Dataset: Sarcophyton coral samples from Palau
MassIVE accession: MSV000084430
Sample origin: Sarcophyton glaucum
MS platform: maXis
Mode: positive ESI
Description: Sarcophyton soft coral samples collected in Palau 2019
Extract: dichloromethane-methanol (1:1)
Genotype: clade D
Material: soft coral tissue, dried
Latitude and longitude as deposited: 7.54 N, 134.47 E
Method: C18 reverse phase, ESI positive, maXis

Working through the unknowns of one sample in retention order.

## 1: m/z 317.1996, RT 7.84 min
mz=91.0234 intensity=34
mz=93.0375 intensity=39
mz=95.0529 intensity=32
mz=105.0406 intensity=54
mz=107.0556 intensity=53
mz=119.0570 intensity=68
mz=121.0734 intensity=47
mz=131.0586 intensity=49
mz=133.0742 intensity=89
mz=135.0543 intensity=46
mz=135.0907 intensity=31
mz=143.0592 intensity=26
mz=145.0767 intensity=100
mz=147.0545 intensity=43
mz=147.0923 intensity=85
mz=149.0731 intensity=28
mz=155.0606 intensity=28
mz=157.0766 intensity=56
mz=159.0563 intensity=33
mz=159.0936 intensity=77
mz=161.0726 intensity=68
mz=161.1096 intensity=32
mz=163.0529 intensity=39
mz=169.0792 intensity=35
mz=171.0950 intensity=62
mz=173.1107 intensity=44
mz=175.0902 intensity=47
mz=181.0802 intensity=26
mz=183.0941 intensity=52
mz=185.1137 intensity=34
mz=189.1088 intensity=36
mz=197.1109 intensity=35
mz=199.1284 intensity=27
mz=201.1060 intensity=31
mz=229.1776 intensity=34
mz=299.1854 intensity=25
Formula: undetermined. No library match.

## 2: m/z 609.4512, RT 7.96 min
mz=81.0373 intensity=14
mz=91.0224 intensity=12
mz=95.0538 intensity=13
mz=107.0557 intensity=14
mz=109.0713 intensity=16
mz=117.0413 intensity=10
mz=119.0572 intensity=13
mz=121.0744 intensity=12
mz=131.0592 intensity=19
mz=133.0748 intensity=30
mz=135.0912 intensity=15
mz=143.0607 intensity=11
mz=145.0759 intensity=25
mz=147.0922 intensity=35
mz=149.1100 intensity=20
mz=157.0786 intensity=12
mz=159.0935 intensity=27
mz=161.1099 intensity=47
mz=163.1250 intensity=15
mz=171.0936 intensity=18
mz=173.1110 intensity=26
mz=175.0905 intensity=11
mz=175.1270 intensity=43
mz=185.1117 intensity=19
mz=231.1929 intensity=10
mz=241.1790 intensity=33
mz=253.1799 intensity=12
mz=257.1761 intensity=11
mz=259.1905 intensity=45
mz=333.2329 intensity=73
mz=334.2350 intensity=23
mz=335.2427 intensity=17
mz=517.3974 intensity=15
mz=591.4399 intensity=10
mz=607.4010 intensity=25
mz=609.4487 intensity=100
Losses from the precursor: H2O to 591.4399. By mass alone: 143.0607 C9H7N2+, 135.0912 C8H11N2+. Formula: undetermined. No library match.

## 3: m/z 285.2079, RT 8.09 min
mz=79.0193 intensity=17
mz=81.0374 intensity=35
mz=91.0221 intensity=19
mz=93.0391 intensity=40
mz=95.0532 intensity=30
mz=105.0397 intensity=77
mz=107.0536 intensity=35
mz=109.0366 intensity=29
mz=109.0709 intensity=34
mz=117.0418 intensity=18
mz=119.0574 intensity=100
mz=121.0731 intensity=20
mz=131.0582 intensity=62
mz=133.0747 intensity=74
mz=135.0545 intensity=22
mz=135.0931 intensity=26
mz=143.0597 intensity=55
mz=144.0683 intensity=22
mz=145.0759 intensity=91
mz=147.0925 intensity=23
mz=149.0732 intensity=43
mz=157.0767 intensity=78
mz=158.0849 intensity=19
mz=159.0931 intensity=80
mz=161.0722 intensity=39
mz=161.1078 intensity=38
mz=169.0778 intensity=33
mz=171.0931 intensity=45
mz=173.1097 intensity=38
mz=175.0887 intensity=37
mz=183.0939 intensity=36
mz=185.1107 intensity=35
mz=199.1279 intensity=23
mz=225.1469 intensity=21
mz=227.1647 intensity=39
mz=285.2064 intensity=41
By mass alone: 161.1078 C10H13N2+. Formula: undetermined. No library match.

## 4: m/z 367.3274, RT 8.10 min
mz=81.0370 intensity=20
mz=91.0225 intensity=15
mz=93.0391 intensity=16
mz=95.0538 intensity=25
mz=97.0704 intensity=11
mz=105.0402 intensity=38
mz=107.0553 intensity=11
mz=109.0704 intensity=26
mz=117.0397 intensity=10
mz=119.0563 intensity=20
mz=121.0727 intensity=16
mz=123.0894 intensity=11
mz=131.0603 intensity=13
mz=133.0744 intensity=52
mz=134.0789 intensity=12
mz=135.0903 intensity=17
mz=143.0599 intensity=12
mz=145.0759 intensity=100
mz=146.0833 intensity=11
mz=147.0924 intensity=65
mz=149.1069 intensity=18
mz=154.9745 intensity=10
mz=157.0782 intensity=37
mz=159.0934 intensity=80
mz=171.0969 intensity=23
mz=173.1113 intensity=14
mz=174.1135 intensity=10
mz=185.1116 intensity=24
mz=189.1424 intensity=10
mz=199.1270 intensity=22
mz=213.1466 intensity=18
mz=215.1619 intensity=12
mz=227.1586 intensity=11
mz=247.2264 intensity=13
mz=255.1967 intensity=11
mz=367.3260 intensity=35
By mass alone: 149.1069 C9H13N2+, 143.0599 C9H7N2+. Formula: undetermined. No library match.

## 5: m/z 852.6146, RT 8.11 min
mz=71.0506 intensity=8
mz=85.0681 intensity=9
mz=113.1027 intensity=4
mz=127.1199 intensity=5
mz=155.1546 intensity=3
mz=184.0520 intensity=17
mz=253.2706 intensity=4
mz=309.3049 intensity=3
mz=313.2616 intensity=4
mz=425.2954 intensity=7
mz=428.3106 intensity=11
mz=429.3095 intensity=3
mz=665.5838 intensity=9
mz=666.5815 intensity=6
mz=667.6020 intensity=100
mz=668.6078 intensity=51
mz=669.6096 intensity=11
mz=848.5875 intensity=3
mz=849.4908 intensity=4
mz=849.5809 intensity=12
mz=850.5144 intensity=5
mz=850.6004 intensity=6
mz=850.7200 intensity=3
Main product ions: 667.6020 C45H79O3+, 665.5838 C38H82O6P+. Tentative composition C48H87NO9P+. (p = 0.52)

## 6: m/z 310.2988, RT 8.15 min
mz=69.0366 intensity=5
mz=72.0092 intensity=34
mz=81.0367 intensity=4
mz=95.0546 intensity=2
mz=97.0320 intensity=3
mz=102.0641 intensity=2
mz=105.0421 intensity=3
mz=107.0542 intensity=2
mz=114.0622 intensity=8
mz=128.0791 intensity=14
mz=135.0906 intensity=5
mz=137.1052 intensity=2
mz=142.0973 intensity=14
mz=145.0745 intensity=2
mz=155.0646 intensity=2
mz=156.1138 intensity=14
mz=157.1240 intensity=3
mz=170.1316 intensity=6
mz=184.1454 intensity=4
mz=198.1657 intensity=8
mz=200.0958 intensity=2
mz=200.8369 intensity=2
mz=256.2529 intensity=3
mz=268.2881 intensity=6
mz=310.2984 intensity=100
Losses from the precursor: C2H2O to 268.2881. Formula: undetermined. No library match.

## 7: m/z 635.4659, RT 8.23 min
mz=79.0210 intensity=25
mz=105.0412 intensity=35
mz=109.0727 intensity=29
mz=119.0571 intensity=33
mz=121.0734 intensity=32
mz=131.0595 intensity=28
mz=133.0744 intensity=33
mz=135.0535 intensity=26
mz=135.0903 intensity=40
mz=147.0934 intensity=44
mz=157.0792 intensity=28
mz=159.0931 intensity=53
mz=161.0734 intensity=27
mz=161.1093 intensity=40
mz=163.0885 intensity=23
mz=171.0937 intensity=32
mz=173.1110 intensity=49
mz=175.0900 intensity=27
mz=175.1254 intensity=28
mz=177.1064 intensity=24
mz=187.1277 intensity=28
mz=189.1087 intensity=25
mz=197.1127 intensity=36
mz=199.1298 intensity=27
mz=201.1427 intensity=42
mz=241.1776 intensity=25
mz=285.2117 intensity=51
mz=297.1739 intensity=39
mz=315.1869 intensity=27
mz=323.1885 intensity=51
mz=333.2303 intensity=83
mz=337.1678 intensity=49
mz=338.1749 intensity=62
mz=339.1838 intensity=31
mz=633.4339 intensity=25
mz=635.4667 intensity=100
Formula: undetermined. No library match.

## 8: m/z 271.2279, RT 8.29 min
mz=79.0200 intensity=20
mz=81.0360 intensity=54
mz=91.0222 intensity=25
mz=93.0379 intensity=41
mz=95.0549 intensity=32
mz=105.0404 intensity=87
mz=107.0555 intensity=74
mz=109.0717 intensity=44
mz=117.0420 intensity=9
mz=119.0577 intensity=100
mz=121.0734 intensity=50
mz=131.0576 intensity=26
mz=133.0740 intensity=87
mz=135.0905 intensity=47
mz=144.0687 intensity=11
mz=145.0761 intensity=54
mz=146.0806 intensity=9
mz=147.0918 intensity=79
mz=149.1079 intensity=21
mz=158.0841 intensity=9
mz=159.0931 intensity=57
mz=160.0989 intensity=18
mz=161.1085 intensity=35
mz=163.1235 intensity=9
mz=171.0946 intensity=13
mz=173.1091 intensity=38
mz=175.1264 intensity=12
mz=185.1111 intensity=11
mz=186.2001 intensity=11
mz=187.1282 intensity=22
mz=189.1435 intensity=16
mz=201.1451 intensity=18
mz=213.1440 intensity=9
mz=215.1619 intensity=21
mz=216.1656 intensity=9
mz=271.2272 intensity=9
Formula: undetermined. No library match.

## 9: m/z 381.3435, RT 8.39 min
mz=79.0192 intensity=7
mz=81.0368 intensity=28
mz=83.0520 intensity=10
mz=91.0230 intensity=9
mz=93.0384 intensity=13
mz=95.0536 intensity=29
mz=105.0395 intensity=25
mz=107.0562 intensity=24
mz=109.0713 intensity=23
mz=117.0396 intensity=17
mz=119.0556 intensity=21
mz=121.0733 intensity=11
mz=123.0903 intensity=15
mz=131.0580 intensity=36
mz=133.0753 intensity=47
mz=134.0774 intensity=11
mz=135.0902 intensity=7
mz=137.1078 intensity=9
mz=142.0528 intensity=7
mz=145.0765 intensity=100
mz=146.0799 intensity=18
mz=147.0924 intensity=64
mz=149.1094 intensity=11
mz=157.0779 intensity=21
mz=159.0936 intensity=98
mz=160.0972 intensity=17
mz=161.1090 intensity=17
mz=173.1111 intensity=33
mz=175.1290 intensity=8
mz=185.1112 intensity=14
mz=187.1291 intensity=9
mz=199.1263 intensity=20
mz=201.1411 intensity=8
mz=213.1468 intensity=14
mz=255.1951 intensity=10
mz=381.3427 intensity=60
By mass alone: 137.1078 C8H13N2+. Formula: undetermined. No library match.

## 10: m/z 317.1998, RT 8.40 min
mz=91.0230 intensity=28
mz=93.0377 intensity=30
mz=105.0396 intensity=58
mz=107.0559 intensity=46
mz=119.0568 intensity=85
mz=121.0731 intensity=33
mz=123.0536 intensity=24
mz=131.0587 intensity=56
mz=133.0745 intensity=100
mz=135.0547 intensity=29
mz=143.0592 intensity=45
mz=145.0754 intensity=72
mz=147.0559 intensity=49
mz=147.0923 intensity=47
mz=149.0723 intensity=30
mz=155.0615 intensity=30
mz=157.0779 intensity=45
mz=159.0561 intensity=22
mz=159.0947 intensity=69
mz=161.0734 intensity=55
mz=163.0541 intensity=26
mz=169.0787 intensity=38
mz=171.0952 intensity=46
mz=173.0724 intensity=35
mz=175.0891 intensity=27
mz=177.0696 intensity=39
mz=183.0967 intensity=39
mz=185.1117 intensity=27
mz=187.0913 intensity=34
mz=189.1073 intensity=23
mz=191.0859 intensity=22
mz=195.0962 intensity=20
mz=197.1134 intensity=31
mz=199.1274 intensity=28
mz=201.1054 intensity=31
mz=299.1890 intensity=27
Losses from the precursor: H2O to 299.1890. Formula: undetermined. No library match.

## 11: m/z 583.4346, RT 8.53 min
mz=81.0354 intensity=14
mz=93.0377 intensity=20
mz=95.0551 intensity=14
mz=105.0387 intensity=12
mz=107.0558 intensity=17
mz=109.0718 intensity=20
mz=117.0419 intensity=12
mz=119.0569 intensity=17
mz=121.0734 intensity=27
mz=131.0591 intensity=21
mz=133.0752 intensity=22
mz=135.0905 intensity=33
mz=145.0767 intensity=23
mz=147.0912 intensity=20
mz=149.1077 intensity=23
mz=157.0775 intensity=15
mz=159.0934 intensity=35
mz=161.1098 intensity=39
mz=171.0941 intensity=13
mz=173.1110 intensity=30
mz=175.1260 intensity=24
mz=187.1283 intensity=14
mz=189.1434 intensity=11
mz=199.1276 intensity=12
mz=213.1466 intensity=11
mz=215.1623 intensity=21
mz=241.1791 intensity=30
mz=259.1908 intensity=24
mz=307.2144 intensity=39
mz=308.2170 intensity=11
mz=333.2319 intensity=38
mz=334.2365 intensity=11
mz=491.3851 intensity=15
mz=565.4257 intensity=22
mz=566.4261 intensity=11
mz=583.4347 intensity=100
By mass alone: 149.1077 C9H13N2+. Formula: undetermined. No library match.

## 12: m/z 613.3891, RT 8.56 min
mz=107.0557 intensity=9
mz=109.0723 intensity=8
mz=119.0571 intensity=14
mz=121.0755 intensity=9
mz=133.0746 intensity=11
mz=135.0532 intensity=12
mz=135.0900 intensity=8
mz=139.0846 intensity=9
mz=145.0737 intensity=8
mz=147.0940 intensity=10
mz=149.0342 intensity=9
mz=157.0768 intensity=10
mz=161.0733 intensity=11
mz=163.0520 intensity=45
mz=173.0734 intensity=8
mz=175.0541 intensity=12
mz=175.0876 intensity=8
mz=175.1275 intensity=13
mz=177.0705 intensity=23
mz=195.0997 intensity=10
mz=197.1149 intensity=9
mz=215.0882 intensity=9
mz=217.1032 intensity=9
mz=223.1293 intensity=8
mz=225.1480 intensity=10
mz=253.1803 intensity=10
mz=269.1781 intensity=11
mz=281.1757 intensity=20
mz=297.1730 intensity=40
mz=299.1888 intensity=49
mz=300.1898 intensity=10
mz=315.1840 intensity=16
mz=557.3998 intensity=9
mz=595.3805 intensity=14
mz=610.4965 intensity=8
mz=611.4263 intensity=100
Formula: undetermined. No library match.

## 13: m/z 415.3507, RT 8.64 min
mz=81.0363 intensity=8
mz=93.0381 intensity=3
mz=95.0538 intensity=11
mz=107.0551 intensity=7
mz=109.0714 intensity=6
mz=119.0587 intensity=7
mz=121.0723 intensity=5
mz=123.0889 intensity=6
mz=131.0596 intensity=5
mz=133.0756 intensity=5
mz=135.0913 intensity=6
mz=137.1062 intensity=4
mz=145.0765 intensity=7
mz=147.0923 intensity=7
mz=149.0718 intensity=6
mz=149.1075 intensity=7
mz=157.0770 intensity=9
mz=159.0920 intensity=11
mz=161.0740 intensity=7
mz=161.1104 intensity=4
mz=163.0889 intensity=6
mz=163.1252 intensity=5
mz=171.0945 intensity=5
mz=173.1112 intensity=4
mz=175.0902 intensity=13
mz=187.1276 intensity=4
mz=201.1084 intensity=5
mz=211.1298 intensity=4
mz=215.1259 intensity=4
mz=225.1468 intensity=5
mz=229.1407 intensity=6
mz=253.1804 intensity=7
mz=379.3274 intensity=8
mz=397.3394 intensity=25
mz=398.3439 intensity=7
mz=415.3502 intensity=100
Losses from the precursor: H2O to 397.3394. By mass alone: 149.1075 C9H13N2+, 135.0913 C8H11N2+, 133.0756 C8H9N2+. Formula: undetermined. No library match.

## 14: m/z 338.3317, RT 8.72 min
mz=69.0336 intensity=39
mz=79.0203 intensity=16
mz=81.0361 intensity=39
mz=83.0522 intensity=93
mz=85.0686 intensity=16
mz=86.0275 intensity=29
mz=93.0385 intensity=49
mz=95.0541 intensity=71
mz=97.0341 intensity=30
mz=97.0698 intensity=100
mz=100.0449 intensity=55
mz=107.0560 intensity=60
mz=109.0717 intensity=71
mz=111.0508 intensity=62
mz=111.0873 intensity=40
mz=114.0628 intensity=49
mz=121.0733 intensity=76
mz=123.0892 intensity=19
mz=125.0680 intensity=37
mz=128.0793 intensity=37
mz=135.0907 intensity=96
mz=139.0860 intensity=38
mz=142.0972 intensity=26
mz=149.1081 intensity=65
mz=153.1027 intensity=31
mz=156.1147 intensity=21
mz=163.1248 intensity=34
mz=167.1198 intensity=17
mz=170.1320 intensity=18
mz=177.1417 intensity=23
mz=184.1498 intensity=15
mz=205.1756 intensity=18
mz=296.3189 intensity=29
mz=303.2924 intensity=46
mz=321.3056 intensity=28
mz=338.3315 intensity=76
Losses from the precursor: NH3 to 321.3056. By mass alone: 69.0336 C4H5O+. Formula: undetermined. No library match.

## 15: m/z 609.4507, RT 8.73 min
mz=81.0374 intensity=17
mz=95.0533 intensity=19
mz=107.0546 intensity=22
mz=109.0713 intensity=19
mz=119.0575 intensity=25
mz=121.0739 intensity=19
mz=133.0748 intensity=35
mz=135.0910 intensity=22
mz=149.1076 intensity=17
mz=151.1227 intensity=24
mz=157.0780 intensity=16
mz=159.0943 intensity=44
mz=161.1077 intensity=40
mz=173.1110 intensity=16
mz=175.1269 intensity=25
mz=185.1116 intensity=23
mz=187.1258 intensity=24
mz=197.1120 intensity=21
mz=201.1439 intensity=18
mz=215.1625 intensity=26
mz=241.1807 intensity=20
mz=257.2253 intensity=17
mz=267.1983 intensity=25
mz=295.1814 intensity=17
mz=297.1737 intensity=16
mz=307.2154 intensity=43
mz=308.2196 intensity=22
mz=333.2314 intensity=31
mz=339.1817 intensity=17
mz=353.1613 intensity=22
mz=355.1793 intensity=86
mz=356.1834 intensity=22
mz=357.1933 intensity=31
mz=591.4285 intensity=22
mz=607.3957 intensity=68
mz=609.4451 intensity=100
By mass alone: 161.1077 C10H13N2+, 151.1227 C9H15N2+, 149.1076 C9H13N2+. Formula: undetermined. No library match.

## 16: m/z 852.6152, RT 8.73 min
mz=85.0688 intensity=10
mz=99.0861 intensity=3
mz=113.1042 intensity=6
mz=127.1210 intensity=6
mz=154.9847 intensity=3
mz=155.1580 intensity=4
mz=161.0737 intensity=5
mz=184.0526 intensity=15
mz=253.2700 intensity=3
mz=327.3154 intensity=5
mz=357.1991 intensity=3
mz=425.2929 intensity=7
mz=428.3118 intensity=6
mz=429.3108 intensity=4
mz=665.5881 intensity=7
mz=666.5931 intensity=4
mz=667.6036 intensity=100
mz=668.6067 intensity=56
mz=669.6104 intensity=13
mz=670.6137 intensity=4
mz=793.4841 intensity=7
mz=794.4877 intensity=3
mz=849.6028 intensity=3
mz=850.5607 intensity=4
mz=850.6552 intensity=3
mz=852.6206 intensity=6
Fragment formulas: 667.6036 C45H79O3+, 665.5881 C45H77O3+. Tentative composition C48H87NO9P+. (p = 0.52)
